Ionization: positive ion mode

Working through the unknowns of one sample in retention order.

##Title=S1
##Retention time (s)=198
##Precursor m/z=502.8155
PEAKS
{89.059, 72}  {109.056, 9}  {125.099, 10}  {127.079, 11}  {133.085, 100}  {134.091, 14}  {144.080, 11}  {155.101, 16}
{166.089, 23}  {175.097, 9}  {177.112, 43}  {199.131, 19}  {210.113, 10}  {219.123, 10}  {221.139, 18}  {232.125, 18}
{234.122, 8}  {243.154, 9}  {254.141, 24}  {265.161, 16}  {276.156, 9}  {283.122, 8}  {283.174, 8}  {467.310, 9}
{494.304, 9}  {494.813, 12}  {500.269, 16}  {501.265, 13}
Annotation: By mass alone: 144.080 C10H10N+, 133.085 C6H13O3+, 89.059 C4H9O2+. Often a marker: 133.085 (polyethylene glycol unit), 89.059 (polyethylene glycol unit); isomers are possible.

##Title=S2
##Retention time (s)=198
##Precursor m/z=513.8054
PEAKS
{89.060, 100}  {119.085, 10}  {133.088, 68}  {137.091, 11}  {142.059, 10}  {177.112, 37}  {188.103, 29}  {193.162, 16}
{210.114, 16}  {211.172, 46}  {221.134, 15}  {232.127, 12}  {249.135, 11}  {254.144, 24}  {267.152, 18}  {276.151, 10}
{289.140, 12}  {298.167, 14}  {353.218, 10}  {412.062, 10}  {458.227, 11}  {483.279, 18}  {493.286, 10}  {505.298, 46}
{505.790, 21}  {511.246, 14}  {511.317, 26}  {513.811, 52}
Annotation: By mass alone: 119.085 C9H11+, 89.060 C4H9O2+. Often a marker: 89.060 (polyethylene glycol unit); isomers are possible.

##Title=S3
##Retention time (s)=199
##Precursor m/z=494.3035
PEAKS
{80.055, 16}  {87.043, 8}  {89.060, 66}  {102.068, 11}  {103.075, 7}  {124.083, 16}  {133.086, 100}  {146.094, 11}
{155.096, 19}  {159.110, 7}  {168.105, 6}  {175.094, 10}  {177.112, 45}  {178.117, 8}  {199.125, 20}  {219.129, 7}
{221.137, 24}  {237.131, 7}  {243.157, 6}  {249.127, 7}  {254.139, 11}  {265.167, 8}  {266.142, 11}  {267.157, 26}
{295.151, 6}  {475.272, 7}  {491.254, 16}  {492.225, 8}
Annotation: By mass alone: 133.086 C6H13O3+, 103.075 C5H11O2+, 89.060 C4H9O2+. Often a marker: 133.086 (polyethylene glycol unit), 89.060 (polyethylene glycol unit); isomers are possible.

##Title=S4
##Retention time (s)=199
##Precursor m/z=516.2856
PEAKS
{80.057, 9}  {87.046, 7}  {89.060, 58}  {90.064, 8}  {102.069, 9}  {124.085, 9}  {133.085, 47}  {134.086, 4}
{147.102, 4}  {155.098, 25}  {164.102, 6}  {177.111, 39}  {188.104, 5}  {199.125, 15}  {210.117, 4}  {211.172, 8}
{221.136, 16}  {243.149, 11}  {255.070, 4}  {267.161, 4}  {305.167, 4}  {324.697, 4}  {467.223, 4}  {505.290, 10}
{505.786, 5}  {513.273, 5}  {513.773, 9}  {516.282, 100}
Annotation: Best ion formula, uncertain: C22H46NO10S+. A better scan would help confirm this.
Structure candidates for C22H42O10S [M+NH4]+, most likely first: 0.24 CCCCCCCCCCCCOCCOCCOCCOC(=O)CC(C(=O)O)S(=O)(=O)O | 0.76 none of these
Annotated peaks: m/z 255.070 C8H15O9+ | m/z 221.136 C14H21S+ | m/z 177.111 C8H17O4+ | m/z 147.102 C7H15O3+ | m/z 133.085 C6H13O3+ | m/z 89.060 C4H9O2+

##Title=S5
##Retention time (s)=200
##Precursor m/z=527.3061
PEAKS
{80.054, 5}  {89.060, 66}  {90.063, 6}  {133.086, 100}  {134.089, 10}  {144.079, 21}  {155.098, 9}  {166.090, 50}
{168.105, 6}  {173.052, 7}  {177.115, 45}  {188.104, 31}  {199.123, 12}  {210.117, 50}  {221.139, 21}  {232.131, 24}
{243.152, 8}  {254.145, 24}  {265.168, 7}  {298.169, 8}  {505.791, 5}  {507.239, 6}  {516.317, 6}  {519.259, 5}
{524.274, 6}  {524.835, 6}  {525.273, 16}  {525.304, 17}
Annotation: Best ion formula, uncertain: C24H47O12+. A better scan would help confirm this.

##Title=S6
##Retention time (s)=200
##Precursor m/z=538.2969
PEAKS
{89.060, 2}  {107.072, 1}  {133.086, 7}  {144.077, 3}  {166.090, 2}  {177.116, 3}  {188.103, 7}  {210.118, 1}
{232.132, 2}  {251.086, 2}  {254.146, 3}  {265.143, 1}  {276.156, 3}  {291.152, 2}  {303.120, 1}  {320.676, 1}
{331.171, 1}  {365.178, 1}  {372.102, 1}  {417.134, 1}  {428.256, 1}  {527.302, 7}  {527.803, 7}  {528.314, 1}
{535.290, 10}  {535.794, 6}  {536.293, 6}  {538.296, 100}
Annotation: Best ion formula, uncertain: C26H45NNaO9+. This ion alone may not settle the call.

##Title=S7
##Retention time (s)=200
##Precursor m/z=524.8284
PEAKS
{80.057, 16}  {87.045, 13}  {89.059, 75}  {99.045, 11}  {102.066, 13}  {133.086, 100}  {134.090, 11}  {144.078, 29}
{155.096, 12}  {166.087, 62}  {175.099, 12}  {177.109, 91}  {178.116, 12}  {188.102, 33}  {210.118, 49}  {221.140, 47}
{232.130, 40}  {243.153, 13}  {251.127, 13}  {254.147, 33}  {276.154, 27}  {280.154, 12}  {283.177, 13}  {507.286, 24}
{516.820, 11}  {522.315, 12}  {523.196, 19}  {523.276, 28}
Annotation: By mass alone: 133.086 C6H13O3+, 102.066 C3H8N3O+, 89.059 C4H9O2+. Often a marker: 133.086 (polyethylene glycol unit), 89.059 (polyethylene glycol unit); isomers are possible.

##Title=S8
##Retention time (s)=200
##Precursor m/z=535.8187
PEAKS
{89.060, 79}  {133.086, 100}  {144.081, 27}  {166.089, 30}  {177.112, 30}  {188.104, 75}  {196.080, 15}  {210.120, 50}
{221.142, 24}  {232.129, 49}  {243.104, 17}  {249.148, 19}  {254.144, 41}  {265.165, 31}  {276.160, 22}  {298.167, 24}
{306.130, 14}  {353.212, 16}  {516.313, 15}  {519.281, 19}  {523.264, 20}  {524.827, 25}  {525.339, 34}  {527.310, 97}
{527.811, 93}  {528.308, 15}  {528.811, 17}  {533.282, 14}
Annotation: By mass alone: 144.081 C10H10N+, 133.086 C6H13O3+. Often a marker: 133.086 (polyethylene glycol unit); isomers are possible.

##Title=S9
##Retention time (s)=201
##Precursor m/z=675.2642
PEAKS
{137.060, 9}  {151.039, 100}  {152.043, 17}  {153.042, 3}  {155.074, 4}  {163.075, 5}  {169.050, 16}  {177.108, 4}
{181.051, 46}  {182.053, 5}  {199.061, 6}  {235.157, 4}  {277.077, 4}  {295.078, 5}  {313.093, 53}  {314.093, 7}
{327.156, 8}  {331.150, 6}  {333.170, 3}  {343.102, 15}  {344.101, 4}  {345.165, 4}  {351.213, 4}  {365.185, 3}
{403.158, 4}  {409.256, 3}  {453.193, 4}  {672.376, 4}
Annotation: Tentatively COc1cc(CC(CO)C(CO)Cc2ccc(OC3OC(COC(=O)c4ccc(O)c(OC)c4)C(O)C(O)C3O)c(OC)c2)ccc1O or a related isomer (C34H42O14, [M+H]+).
Structure candidates for C34H42O14 [M+H]+, most likely first: 0.57 COc1cc(CC(CO)C(CO)Cc2ccc(OC3OC(COC(=O)c4ccc(O)c(OC)c4)C(O)C(O)C3O)c(OC)c2)ccc1O | 0.43 none of these
Annotated peaks: m/z 403.158 C18H27O10+ | m/z 343.102 C15H19O9+ | m/z 313.093 C14H17O8+ | m/z 277.077 C7H17O11+ | m/z 169.050 C8H9O4+ | m/z 163.075 C10H11O2+ | m/z 151.039 C8H7O3+ | m/z 137.060 C8H9O2+

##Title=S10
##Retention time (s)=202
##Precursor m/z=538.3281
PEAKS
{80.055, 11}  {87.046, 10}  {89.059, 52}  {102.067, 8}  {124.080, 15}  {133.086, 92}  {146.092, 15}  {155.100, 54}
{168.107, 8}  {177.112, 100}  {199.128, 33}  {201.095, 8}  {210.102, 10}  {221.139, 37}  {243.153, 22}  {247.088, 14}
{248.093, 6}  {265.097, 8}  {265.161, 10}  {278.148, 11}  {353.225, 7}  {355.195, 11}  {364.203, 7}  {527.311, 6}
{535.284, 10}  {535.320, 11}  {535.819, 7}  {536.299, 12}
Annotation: By mass alone: 146.092 C5H12N3O2+, 133.086 C6H13O3+. Often a marker: 133.086 (polyethylene glycol unit); isomers are possible.

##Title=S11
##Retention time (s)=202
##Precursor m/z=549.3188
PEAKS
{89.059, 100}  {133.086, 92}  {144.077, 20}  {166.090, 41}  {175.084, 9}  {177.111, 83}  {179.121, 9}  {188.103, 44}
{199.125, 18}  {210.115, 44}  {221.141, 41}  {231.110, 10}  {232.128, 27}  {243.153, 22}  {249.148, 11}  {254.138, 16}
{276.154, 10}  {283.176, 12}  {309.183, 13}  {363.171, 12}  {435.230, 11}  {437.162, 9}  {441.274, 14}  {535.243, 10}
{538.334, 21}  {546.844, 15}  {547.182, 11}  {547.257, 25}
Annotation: By mass alone: 133.086 C6H13O3+, 89.059 C4H9O2+. Often a marker: 133.086 (polyethylene glycol unit), 89.059 (polyethylene glycol unit); isomers are possible.

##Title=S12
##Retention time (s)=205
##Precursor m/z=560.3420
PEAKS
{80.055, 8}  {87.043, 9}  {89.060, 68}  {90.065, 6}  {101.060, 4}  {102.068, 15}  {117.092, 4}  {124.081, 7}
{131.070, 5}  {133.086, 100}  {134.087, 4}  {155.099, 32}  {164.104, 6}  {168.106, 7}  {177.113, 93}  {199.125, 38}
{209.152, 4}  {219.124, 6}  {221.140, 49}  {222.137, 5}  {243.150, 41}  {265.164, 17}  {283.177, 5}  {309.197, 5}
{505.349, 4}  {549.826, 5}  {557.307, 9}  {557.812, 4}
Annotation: Best ion formula, uncertain: C28H50NO10+. A better scan would help confirm this.
Annotated peaks: m/z 265.164 C12H25O6+ | m/z 221.140 C13H19NO2+• | m/z 133.086 C6H13O3+ | m/z 131.070 C6H11O3+ | m/z 101.060 C5H9O2+ | m/z 89.060 C4H9O2+

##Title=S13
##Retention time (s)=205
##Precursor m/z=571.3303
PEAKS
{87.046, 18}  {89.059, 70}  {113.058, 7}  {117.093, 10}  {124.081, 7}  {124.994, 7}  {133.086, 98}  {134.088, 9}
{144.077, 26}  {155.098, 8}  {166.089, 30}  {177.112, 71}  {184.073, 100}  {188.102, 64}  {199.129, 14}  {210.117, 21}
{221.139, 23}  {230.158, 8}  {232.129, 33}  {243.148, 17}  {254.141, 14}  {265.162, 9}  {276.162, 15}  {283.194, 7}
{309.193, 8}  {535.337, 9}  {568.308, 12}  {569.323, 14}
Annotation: By mass alone: 133.086 C6H13O3+, 89.059 C4H9O2+. Often a marker: 133.086 (polyethylene glycol unit), 89.059 (polyethylene glycol unit); isomers are possible.

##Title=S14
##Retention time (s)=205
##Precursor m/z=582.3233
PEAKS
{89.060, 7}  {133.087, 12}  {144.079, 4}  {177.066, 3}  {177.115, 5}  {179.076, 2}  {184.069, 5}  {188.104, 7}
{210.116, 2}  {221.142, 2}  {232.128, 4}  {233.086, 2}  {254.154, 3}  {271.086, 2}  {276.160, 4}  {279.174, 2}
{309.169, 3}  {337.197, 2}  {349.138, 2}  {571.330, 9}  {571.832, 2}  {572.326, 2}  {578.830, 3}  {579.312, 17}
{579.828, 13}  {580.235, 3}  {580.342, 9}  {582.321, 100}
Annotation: Best ion formula, uncertain: C28H49NNaO10+. This ion alone may not settle the call.

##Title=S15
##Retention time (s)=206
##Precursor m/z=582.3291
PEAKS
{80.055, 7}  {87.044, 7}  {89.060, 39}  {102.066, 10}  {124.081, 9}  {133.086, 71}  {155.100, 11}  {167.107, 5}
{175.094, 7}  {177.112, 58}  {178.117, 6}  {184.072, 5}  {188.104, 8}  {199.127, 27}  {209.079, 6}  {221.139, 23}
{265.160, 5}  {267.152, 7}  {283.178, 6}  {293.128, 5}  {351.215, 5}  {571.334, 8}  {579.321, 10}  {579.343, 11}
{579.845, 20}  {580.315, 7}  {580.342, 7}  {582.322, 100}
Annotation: By mass alone: 133.086 C6H13O3+, 89.060 C4H9O2+, 87.044 C4H7O2+. Often a marker: 133.086 (polyethylene glycol unit), 89.060 (polyethylene glycol unit); isomers are possible.

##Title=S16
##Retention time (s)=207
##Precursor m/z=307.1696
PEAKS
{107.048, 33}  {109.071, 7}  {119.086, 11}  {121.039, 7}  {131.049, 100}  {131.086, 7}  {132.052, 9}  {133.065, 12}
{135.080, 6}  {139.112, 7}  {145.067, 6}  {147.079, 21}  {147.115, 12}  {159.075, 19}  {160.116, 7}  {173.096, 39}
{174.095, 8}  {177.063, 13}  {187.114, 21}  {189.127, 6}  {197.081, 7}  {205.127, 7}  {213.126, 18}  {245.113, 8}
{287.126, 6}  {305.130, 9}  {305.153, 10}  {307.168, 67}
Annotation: Best ion formula, uncertain: C21H23O2+.
Annotated peaks: m/z 307.168 precursor | m/z 189.127 C13H17O+ | m/z 173.096 C12H13O+ | m/z 147.079 C10H11O+ | m/z 139.112 C9H15O+ | m/z 135.080 C9H11O+ | m/z 133.065 C9H9O+ | m/z 131.086 C10H11+ | m/z 131.049 C9H7O+ | m/z 119.086 C9H11+ | m/z 107.048 C7H7O+

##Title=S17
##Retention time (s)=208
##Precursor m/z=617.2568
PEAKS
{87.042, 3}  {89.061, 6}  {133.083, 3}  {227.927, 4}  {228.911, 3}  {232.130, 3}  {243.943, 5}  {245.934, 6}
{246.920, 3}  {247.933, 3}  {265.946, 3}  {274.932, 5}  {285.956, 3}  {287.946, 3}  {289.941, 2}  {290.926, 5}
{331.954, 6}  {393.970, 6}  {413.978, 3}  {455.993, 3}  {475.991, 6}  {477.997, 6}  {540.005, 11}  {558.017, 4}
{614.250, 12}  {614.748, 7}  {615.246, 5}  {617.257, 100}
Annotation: Best ion formula, uncertain: C30H42NaO12+. A better scan would help confirm this.

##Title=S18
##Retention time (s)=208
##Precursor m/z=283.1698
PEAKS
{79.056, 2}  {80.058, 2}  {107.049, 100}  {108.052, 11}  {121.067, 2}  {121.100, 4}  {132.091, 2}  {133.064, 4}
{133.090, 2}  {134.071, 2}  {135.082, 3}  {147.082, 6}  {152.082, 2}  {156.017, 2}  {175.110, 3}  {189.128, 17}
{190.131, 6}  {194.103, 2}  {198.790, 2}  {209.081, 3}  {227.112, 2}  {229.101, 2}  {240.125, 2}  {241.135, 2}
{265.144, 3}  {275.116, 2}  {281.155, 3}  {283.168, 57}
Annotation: Likely formula C19H22O2 ([M+H]+, ion C19H23O2+). A better scan would help confirm this.
Annotated peaks: m/z 283.168 precursor | m/z 189.128 C13H17O+ (C6H6O lost) | m/z 107.049 C7H7O+

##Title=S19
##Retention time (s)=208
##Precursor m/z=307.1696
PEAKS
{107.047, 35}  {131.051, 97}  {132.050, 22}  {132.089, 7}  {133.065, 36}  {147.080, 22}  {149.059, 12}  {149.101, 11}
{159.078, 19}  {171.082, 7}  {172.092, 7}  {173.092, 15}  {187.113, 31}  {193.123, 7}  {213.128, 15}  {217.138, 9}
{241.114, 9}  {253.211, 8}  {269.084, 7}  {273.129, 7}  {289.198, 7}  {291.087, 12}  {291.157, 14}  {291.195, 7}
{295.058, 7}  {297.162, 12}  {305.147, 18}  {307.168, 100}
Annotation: The ion is C21H23O2+. Possibly formed in the source. Much of the strong signal is not assigned to this ion.
